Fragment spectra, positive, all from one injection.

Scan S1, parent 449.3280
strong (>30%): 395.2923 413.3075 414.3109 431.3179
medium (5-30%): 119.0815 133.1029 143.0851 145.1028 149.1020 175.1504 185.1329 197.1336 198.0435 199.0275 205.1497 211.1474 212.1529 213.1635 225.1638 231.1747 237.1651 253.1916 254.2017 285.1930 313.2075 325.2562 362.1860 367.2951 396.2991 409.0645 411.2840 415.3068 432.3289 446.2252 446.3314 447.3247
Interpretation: Best ion formula, uncertain: C27H45O5+. This scan alone may not settle the call. Retention time: 5.0 min.

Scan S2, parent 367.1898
strong (>30%): 180.9890 [C4H6O6P+] 365.1360
medium (5-30%): 134.9833 [C3H4O4P+] 152.9950 [C3H6O5P+] 162.9799 181.9922 199.0016 237.0517 [C8H14O6P+] 255.0730 293.1072 311.1158
weak (<5%): 365.2211
Interpretation: Best ion formula, uncertain: C16H32O7P+. Confidence 0.62. Retention time: 5.0 min.

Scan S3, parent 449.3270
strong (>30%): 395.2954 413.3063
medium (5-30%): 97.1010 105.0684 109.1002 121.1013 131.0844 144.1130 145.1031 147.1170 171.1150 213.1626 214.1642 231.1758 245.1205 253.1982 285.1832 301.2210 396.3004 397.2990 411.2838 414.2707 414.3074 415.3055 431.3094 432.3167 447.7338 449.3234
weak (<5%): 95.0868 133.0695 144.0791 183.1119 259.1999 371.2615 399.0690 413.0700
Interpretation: The ion is C27H45O5+. This scan alone may not settle the call. Retention time: 5.0 min.

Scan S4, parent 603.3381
strong (>30%): 227.1282 [C12H19O4+] 397.2219 [C21H33O7+] 415.2321 [C21H35O8+] 567.3189 585.3267 [C30H49O11+ loss of H2O]
medium (5-30%): 125.0953 [C8H13O+] 153.0914 [C9H13O2+] 171.1017 [C9H15O3+] 189.1119 [C9H17O4+] 228.1316 398.2239 416.2376 549.3082 568.3185 586.3329
weak (<5%): 245.1391 365.1342 379.2112 [C21H31O6+] 417.2399
Interpretation: Best ion formula, uncertain: C30H51O12+. Retention time: 5.1 min.

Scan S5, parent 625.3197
strong (>30%): 625.3201 [C30H50NaO12+ (precursor)]
medium (5-30%): 437.2172 [C23H33O8+]
weak (<5%): 125.0960 [C8H13O+] 189.1122 [C9H17O4+] 211.0935 [C9H16NaO4+] 227.1288 229.1345 381.1308 399.2356 [C19H36NaO7+] 415.2318 [C21H35O8+] 438.2146 439.2220 565.2294 586.3472 622.0392 623.0334 623.3134
Interpretation: Best ion formula, uncertain: C30H50NaO12+. This scan alone may not settle the call. Confidence 0.80. Retention time: 5.1 min.

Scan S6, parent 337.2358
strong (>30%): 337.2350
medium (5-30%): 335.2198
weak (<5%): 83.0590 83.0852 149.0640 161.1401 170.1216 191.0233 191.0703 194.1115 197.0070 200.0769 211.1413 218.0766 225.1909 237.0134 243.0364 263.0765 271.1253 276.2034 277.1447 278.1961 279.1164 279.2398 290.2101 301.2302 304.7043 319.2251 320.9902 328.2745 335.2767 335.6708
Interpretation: Best ion formula, uncertain: C18H34NaO4+. This scan alone may not settle the call. Retention time: 5.1 min.

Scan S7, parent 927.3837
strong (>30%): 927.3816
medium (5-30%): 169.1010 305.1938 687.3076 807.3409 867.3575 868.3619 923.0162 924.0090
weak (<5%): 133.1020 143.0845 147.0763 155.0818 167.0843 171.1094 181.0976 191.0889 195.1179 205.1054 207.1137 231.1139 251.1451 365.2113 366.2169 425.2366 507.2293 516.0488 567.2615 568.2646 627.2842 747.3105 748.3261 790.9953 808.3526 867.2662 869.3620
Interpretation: Low-mass fragments fit 169.1010 C13H13+, 147.0763 C5H11N2O3+. No formula scored well. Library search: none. Retention time: 5.1 min.

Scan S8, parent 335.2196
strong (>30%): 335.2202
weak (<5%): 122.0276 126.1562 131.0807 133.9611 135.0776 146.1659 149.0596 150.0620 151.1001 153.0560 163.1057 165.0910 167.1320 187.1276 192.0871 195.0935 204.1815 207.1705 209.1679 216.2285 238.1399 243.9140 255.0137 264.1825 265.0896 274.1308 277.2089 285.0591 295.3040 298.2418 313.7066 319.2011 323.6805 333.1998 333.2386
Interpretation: Best ion formula, uncertain: C18H32NaO4+. This scan alone may not settle the call. Retention time: 5.1 min.

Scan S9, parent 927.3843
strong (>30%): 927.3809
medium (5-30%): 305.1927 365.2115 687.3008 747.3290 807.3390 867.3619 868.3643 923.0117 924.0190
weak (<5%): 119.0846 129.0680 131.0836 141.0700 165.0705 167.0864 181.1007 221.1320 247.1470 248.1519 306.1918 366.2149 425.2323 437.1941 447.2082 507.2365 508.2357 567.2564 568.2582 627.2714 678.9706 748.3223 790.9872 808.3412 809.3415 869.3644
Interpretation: Losses from the precursor: C2H4O2 to 867.3619. Low-mass fragments fit 141.0700 C11H9+. No formula scored well. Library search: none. Retention time: 5.1 min.

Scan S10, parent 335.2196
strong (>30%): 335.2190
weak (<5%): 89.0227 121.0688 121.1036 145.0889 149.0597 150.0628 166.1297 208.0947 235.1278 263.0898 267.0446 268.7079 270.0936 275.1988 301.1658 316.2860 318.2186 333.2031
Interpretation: The ion is C18H32NaO4+. This scan alone may not settle the call. Retention time: 5.1 min.

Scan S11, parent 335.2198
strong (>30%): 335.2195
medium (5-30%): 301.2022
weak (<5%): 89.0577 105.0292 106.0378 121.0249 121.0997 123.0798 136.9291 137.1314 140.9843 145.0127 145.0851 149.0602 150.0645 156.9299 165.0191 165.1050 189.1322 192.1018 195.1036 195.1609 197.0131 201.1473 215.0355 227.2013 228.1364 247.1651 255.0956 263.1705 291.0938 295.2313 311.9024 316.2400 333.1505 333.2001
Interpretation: Best ion formula, uncertain: C18H32NaO4+. This scan alone may not settle the call. Retention time: 5.1 min.

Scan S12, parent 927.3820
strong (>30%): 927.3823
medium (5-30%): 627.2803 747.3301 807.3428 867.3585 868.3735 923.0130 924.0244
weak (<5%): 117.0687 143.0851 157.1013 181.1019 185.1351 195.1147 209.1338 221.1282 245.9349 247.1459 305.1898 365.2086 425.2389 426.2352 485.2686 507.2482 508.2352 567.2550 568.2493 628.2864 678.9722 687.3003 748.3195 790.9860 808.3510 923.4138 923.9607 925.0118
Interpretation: Losses from the precursor: C2H4O2 to 867.3585. Low-mass fragments fit 157.1013 C12H13+, 143.0851 C11H11+. No formula scored well. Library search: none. Retention time: 5.1 min.

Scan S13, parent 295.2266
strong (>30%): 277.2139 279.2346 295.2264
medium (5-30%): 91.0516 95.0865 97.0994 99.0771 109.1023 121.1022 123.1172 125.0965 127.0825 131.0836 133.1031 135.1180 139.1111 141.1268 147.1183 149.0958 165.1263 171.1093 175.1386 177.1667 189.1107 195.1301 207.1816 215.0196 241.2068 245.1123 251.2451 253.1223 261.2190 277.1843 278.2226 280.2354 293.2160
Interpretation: The ion is C18H31O3+. Retention time: 5.1 min.

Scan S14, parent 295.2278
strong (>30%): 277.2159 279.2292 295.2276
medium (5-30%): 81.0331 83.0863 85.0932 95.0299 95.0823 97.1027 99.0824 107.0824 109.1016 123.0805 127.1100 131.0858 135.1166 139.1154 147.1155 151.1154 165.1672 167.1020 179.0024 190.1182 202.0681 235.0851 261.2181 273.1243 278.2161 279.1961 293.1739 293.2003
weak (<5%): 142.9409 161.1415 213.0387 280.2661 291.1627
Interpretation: Best ion formula, uncertain: C18H31O3+. This scan alone may not settle the call. Retention time: 5.2 min.

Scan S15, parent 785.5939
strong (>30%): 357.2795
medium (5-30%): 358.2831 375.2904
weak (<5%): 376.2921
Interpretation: The ion is C48H81O8+. Retention time: 5.2 min.

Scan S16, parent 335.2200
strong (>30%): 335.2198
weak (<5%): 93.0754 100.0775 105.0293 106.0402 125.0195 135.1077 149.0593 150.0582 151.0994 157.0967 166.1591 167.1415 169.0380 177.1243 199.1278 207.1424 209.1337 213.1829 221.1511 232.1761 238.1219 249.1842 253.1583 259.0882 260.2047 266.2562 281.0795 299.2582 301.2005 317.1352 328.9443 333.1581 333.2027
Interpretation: Best ion formula, uncertain: C18H32NaO4+. This scan alone may not settle the call. Retention time: 5.2 min.

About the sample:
Species: Homo sapiens
Mass spectrometer: maXis
Material: feces
Title: Danone fermentation study
